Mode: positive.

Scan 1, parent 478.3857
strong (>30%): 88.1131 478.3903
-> Ion formula probably C29H52NO4+. A better scan would help confirm this. (p = 0.85). tR 177 s.

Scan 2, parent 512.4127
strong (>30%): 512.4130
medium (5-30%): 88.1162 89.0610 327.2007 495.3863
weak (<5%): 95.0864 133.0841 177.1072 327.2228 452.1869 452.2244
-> Ion formula probably C26H58NO8+. A better scan would help confirm this. (p = 0.69). tR 177 s.
Chance of each structure for C26H54O8 [M+NH4]+: Dodecylheptaglycol, CCCCCCCCCCCCOCCOCCOCCOCCOCCOCCOCCO, p=0.25 | not listed, p=0.75

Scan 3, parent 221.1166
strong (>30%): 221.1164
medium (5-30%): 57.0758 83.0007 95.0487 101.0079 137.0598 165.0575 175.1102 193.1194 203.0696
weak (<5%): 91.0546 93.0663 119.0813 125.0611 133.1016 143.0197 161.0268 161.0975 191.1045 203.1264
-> Ion formula probably C13H17O3+. tR 47 s.

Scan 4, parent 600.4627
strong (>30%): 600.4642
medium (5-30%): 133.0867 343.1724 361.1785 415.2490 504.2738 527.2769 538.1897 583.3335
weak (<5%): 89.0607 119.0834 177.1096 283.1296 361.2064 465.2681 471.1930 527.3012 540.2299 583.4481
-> Composition C30H66NO10+; not identified further. A better scan would help confirm this. tR 173 s.

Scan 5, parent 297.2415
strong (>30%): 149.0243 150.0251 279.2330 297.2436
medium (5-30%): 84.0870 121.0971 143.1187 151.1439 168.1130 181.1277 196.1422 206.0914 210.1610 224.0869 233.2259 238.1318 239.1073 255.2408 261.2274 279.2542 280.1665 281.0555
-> C18H33O3+; most likely C18H32O3 as [M+H]+. No structure assigned. tR 66 s.

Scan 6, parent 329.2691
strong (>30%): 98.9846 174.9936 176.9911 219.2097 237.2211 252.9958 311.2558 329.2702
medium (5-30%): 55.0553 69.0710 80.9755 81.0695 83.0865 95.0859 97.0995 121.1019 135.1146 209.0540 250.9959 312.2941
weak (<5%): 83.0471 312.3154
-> Composition C19H37O4+; not identified further. tR 115 s.

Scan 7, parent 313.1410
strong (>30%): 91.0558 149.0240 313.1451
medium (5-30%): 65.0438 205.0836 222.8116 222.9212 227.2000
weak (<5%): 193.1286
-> Likely Benzyl butyl phthalate, CCCCOC(=O)c1ccccc1C(=O)OCc1ccccc1 or a close isomer (C19H20O4, [M+H]+). Class: Benzene and substituted derivatives. A better scan would help confirm this. (p = 0.75). tR 166 s.
Chance of each structure for C19H20O4 [M+H]+: Benzyl butyl phthalate, CCCCOC(=O)c1ccccc1C(=O)OCc1ccccc1, p=0.75 | not listed, p=0.25

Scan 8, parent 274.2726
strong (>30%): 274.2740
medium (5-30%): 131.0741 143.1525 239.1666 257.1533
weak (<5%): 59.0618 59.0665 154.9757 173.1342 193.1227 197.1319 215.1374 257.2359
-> Ion formula probably C16H36NO2+. tR 136 s.

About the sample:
Organism: Mus musculus
Enos background: +/+
Genotype: db/db
Material: kidney
Health: diabetic
Data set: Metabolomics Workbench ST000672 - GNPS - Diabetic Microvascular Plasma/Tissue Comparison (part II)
